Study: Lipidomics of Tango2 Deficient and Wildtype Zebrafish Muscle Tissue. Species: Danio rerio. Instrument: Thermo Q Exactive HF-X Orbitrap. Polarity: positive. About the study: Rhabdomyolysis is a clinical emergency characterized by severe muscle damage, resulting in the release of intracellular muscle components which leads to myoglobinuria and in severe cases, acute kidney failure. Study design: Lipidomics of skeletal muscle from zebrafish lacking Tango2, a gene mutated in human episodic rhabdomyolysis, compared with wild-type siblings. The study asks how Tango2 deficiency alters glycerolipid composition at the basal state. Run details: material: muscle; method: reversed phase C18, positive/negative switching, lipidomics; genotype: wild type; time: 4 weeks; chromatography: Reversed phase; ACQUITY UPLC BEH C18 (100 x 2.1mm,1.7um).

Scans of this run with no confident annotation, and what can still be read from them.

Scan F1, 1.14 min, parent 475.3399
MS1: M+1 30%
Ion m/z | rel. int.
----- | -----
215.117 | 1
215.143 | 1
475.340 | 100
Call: [M+Na]+ of C27H48O5; probably Latimerol, CC(CCCC(CO)CO)C1CCC2C3C(O)CC4CC(O)CCC4(C)C3CC(O)C12C or a near isomer. This ion alone may not settle the call.
Fragment ions: 215.143: C15H19O+ | 475.340: C27H48NaO5+ precursor

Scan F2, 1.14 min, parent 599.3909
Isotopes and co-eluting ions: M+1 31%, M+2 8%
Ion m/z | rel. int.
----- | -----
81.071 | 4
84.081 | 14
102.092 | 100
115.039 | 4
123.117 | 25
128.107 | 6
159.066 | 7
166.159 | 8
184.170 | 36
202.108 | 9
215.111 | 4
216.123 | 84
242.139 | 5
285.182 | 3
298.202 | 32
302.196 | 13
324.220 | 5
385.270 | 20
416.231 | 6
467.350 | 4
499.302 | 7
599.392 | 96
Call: Low-mass fragments fit 128.107 C7H14NO+, 123.117 C9H15+, 102.092 C5H12NO+, 84.081 C5H10N+. Tentative formulas, best first: C31H55N2O9+, score 0.35.

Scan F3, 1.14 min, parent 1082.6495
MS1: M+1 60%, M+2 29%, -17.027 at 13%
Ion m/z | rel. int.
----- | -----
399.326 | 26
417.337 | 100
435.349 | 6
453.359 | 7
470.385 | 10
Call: [2M+NH4]+ of C27H48O8S; probably 5b-Cyprinol sulfate, CC(CCCC(CO)COS(=O)(=O)O)C1CCC2C3C(O)CC4CC(O)CCC4(C)C3CC(O)C12C or a near isomer. This ion alone may not settle the call.
Fragment ions: 399.326: C27H43O2+ | 417.337: C27H45O3+ | 435.349: C27H47O4+

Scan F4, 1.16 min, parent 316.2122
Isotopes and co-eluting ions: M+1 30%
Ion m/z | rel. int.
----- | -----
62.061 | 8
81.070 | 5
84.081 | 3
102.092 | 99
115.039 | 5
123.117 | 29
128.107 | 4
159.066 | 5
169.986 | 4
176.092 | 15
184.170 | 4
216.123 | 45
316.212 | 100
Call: [M+H]+ of C16H29NO5; best candidate, uncertain: COC(=O)CCC(=O)OCCN1C(C)(C)CC(O)CC1(C)C.
Fragment ions: 62.061: C2H8NO+ | 81.070: C6H9+ | 102.092: C5H12NO+ | 115.039: C5H7O3+ | 123.117: C9H15+ | 128.107: C7H14NO+ | 159.066: C7H11O4+ | 176.092: C7H14NO4+ | 216.123: C10H18NO4+ | 316.212: C16H30NO5+ precursor
Possible structures for C16H29NO5 [M+H]+ (probability): COC(=O)CCC(=O)OCCN1C(C)(C)CC(O)CC1(C)C, p=61% | C=C(CC(=O)OC)OOCCN1C(C)(C)CC(O)CC1(C)C, p=7% | COC(=O)CCC(=O)OCCN1C(C)(C)CCC(O)C1(C)C, p=5% | not listed, p=27%

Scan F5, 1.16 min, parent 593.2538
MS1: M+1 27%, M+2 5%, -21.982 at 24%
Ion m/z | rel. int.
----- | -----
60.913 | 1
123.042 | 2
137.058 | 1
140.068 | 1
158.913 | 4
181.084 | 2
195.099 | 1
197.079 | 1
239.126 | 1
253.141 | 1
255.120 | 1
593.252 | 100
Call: Best ion formula, uncertain: C27H47KNaO8S+. This ion alone may not settle the call.
Fragment ions: 123.042: C5H8NaO2+ | 137.058: C6H10NaO2+ | 181.084: C8H14NaO3+ | 195.099: C9H16NaO3+ | 197.079: C8H14NaO4+ | 239.126: C11H20NaO4+ | 253.141: C12H22NaO4+ | 593.252: C27H47KNaO8S+ precursor

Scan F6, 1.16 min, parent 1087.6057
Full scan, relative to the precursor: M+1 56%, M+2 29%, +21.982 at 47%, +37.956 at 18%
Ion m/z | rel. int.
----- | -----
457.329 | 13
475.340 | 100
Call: [2M+Na]+ of C27H48O8S; probably 5b-Cyprinol sulfate, CC(CCCC(CO)COS(=O)(=O)O)C1CCC2C3C(O)CC4CC(O)CCC4(C)C3CC(O)C12C or a near isomer. Class: Steroids and steroid derivatives. This ion alone may not settle the call.
Fragment ions: 457.329: C27H46NaO4+

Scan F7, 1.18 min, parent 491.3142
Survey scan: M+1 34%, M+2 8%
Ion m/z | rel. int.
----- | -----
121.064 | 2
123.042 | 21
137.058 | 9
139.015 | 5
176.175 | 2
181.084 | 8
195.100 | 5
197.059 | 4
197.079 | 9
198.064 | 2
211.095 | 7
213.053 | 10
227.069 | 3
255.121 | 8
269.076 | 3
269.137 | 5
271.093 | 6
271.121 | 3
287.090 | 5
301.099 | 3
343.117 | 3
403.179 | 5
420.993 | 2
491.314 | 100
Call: Ion formula C27H48KO5+; adduct and structure open. This ion alone may not settle the call.

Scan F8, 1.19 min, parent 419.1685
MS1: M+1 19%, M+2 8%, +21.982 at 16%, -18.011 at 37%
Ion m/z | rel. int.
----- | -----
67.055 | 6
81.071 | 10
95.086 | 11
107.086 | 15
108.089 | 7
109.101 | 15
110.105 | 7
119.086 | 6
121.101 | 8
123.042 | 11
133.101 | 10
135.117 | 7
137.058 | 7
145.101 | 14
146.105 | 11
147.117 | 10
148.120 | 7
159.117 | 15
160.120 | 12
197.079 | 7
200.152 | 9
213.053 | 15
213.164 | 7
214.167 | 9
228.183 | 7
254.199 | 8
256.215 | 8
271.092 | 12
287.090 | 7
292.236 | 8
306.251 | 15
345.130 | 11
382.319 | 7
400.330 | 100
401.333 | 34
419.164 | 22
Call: Best ion formula, uncertain: C20H28NaO8+. This ion alone may not settle the call.

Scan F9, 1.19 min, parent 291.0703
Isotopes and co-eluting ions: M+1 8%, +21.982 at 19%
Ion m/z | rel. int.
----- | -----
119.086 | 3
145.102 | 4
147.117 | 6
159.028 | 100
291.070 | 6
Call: Likely Inosine, O=c1nc[nH]c2c1ncn2C1OC(CO)C(O)C1O (C10H12N4O5, [M+Na]+). Class: Purine nucleosides.
Fragment ions: 159.028: C5H4N4NaO+ | 291.070: C10H12N4NaO5+ precursor
Possible structures for C10H12N4O5 [M+Na]+ (probability): Inosine, O=c1nc[nH]c2c1ncn2C1OC(CO)C(O)C1O, p=87% | not listed, p=13%

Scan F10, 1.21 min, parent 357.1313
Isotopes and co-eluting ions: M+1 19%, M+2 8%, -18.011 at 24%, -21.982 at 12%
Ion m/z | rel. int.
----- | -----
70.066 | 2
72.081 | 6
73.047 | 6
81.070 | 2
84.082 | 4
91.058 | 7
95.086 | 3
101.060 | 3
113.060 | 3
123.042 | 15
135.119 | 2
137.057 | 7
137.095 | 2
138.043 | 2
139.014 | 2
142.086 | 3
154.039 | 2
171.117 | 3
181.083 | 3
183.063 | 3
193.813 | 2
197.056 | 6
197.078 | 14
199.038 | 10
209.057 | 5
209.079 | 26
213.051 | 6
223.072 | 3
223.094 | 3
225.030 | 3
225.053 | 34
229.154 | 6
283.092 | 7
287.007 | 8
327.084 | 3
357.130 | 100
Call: Low-mass fragments fit 171.117 C13H15+, 139.014 C5H3N2O3+, 113.060 C6H9O2+, 101.060 C5H9O2+, 95.086 C7H11+, 84.082 C5H10N+, 81.070 C6H9+, 72.081 C4H10N+, 70.066 C4H8N+.

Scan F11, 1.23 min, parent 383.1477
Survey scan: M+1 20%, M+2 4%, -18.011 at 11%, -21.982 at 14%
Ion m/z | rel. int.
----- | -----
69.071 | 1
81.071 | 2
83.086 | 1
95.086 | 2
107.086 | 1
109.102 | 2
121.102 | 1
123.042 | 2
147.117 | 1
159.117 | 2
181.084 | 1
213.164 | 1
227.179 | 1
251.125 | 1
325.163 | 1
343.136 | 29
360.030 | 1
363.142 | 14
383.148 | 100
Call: Best ion formula, uncertain: C20H24NaO6+. This ion alone may not settle the call.

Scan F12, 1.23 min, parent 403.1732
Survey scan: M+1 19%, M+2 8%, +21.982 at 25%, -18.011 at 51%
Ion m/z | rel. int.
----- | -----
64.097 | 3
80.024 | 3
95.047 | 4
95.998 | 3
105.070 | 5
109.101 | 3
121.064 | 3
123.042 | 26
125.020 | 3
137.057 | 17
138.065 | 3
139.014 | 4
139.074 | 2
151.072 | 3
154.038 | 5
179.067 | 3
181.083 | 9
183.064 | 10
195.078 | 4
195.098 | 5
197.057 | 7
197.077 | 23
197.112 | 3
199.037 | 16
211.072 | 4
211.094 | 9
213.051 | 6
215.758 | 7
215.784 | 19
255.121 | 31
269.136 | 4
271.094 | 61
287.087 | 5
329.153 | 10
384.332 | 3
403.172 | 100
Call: Low-mass fragments fit 139.014 C5H3N2O3+, 105.070 C8H9+.

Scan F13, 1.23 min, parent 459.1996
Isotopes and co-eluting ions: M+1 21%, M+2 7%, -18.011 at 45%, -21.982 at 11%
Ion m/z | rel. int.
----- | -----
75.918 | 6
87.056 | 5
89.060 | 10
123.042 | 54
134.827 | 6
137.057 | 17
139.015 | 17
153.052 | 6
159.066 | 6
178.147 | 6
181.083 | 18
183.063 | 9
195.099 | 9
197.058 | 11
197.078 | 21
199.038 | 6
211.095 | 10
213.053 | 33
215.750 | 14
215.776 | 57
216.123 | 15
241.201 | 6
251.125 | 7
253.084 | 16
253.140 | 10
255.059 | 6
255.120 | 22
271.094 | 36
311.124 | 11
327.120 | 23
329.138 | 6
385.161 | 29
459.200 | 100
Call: Low-mass fragments fit 89.060 C4H9O2+, 87.056 C3H7N2O+.

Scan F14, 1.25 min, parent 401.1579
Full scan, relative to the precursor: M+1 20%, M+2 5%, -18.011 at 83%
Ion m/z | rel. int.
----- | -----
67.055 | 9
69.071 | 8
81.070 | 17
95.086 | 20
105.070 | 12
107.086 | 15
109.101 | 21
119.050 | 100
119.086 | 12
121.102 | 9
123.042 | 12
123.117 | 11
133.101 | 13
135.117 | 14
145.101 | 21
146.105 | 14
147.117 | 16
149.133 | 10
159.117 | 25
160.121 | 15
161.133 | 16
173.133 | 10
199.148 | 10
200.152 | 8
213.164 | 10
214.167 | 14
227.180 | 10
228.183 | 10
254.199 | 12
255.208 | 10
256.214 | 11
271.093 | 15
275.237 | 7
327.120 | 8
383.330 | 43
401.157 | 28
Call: Best ion formula, uncertain: C20H26NaO7+. A better scan would help confirm this.
Fragment ions: 67.055: C5H7+ | 69.071: C5H9+ | 81.070: C6H9+ | 95.086: C7H11+ | 105.070: C8H9+ | 107.086: C8H11+ | 109.101: C8H13+ | 119.050: C8H7O+ | 119.086: C9H11+ | 121.102: C9H13+ | 123.042: C5H8NaO2+ | 123.117: C9H15+ | 133.101: C10H13+ | 135.117: C10H15+ | 145.101: C11H13+ | 147.117: C11H15+ | 149.133: C11H17+ | 159.117: C12H15+ | 161.133: C12H17+ | 173.133: C13H17+ | 199.148: C15H19+ | 227.180: C17H23+ | 401.157: C20H26NaO7+ precursor

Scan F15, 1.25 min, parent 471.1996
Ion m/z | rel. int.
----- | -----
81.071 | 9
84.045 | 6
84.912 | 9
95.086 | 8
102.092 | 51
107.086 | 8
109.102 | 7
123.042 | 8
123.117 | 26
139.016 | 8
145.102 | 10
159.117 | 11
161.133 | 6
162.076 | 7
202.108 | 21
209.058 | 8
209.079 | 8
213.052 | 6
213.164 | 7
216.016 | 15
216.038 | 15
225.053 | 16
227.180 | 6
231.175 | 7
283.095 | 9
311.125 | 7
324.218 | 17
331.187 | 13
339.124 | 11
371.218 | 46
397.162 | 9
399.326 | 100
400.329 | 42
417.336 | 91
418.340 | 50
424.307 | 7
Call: Low-mass fragments fit 161.133 C12H17+, 159.117 C12H15+, 145.102 C11H13+, 123.117 C9H15+, 109.102 C8H13+, 107.086 C8H11+, 102.092 C5H12NO+, 95.086 C7H11+, 84.045 C4H6NO+, 81.071 C6H9+. The spectrum may be mixed.
